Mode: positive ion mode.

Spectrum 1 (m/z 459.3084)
71.0871   74
99.0822   61
225.1254   162
231.1343   49
243.1391   155 <C16H19O2+>
261.1440   63
359.2617   71
381.2713   42
395.2936   283 <C27H39O2+>
405.2798   113 <C28H37O2+>
411.2882   186 <C27H39O3+>
413.3044   483 <C27H41O3+>
423.2818   999
429.3070   55
441.2973   520 <C28H41O4+>
459.3065   106 <precursor>
Best ion formula, uncertain: C28H43O5+. This scan alone may not settle the call. Observed at 19.0 min.

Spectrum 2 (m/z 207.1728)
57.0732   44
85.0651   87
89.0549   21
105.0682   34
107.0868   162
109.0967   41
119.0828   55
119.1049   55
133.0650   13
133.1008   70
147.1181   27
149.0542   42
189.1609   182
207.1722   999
Fragments with one fitting formula: 133.1008 C10H13+, 85.0651 C5H9O+. Observed at 19.1 min.

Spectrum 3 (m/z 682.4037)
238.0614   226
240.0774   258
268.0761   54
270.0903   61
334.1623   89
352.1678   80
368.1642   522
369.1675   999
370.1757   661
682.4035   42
Ranked ion formulas (unconfirmed): C36H61NO9P+ (100% of fragment height); C43H56NO6+ (95% of fragment height). Observed at 19.2 min.

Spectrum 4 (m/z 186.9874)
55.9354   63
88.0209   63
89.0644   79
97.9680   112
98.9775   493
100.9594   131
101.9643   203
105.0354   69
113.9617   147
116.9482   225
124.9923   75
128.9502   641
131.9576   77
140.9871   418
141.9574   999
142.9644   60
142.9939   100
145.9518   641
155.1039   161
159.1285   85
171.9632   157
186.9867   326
Likely inorganic or metal-containing ion. Observed at 19.2 min.

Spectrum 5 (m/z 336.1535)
123.1161   17 <C9H15+>
124.1099   75
124.1273   39
136.0510   421 <C5H11ClNO+>
162.0673   40 <C7H13ClNO+>
218.1255   23
242.1354   125
318.2176   38
336.1552   999 <precursor>
Best ion formula, uncertain: C15H27ClNO5+. Observed at 19.2 min.
Chance of each structure for C15H26ClNO5 [M+H]+: CC1(C)CC(OC(=O)CCC(=O)O)CC(C)(C)N1OCCCl (in silico) (15%); other (85%)

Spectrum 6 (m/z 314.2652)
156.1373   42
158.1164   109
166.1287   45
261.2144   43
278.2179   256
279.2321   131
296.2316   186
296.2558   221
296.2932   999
Best ion formula, uncertain: C18H36NO3+. Observed at 19.3 min.

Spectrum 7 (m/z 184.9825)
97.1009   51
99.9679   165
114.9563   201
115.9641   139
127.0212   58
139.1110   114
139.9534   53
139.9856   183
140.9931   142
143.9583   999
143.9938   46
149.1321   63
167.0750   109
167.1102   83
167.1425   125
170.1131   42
Likely inorganic or metal-containing ion. Observed at 19.3 min.

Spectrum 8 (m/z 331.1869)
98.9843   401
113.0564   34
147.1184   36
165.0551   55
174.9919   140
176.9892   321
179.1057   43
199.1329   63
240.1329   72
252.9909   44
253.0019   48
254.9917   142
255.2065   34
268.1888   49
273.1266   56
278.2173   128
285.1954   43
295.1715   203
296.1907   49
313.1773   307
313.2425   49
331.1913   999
Best ion formula, uncertain: C20H27O4+. Observed at 19.3 min.

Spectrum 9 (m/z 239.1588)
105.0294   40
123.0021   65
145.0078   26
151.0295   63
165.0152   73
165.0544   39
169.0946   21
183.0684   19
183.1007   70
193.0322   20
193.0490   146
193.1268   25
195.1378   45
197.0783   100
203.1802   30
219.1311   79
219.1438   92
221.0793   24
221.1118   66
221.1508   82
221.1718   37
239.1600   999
Best ion formula, uncertain: C12H24NaO3+. This ion alone may not settle the call. Observed at 19.3 min.

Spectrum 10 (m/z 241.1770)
99.0799   153 <C6H11O+>
99.0874   58
107.0835   60
109.1009   52 <C8H13+>
125.1314   65 <C9H17+>
133.1012   72
135.0791   53
149.1348   71
153.1223   72
163.0719   53
177.1581   105
181.1223   112 <C11H17O2+>
187.1435   80
195.0493   87
199.0643   164
205.1499   107
205.1628   167
205.1893   60
223.0948   161
223.1694   999 <C14H23O2+>
223.2039   112
241.1803   226 <precursor>
Best ion formula, uncertain: C14H25O3+. Observed at 19.3 min.

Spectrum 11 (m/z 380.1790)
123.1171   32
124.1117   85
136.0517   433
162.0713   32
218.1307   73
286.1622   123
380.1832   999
Fragments with one fitting formula: 124.1117 C8H14N+, 123.1171 C9H15+. Observed at 19.3 min.

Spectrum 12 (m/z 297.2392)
95.0881   54
121.1021   41
133.0655   54 <C9H9O+>
137.1325   50 <C10H17+>
171.1027   56
187.1425   45
261.2202   198 <C18H29O+>
279.2325   999 <C18H31O2+>
281.0523   314
297.2384   310 <precursor>
Best ion formula, uncertain: C18H33O3+. This ion alone may not settle the call. Observed at 19.4 min.

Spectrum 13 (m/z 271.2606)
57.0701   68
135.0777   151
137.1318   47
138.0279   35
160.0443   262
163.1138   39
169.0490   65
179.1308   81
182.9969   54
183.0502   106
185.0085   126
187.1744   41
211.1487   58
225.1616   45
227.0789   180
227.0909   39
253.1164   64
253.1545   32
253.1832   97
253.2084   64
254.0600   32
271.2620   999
Best ion formula, uncertain: C17H35O2+. This scan alone may not settle the call. Observed at 19.4 min.

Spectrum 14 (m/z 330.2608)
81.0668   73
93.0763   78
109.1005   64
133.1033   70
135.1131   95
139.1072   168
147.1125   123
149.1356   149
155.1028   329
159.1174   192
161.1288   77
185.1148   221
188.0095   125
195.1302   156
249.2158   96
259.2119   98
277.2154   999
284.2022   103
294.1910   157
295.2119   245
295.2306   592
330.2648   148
Composition C18H36NO4+; not identified further. Much of the strong signal is not assigned to this ion. Observed at 19.4 min.

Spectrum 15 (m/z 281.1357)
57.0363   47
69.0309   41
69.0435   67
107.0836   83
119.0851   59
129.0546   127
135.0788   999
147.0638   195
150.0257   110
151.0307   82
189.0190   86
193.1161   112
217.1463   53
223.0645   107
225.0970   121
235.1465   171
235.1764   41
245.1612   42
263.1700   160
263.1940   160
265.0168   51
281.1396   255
Best ion formula, uncertain: C15H21O5+. The call may need more than this one scan. Observed at 19.4 min.

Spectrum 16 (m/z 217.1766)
69.0713   122
89.0611   80
111.0451   115
111.1172   999 <C8H15+>
117.0714   45
129.0656   229
129.1266   390 <C8H17O+>
143.0864   66
147.0818   93
155.0694   321
157.0961   83
171.1442   56
173.0792   206
187.0890   47
199.1380   45
199.1557   60
199.1710   149
Best ion formula, uncertain: C12H25O3+. This ion alone may not settle the call. Observed at 19.4 min.

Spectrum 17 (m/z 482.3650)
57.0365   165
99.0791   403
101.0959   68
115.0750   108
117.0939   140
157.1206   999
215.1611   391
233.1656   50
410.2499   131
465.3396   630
Composition C24H52NO8+; not identified further. This scan alone may not settle the call. Much of the strong signal is not assigned to this ion. Observed at 19.4 min.

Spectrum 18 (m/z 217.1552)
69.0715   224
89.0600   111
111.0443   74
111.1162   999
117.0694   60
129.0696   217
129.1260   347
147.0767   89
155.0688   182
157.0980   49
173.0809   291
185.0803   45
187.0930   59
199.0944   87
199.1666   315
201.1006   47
Fragments with one fitting formula: 111.1162 C8H15+, 89.0600 C4H9O2+. Observed at 19.5 min.

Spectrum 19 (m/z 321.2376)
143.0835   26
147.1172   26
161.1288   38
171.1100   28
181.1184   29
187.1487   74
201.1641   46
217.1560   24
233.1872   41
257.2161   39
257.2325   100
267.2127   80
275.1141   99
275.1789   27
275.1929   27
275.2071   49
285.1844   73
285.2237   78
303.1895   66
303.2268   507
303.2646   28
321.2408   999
Composition C20H33O3+; not identified further. This scan alone may not settle the call. Observed at 19.5 min.

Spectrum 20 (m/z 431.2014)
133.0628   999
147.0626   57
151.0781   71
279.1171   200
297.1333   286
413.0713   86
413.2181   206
Best ion formula, uncertain: C24H31O7+. This ion alone may not settle the call. Much of the strong signal is not assigned to this ion. Observed at 19.5 min.

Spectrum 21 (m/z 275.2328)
121.0984   47
135.1179   46
147.1171   77 <C11H15+>
160.9887   44
175.1426   73
187.0880   54
187.1560   63
188.0117   95
188.9849   105
201.1679   46
211.1504   115
229.0074   99
229.1434   103
229.1989   77
234.0074   101
239.1805   47
243.1003   179
257.0564   65
257.1559   45
257.1825   66
257.2267   999 <C19H29+>
275.2333   110 <precursor>
Best ion formula, uncertain: C19H31O+. This scan alone may not settle the call. Observed at 19.5 min.

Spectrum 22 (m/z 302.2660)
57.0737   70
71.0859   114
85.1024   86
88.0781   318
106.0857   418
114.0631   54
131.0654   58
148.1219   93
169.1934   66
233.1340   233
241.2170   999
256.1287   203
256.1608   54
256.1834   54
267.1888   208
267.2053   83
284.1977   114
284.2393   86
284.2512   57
Fragments with one fitting formula: 71.0859 C5H11+. Observed at 19.5 min.

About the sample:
Species: Aspergillus sydowii
Acquired on: TripleTOF 5600
Strain: EXF-12860
Method: TripleTOF 5600+ positive, Phenyl-Hexyl nanoLC
Treatment: 5.13 M NaCl
Material: culture supernatant
Time: 4 days
Title: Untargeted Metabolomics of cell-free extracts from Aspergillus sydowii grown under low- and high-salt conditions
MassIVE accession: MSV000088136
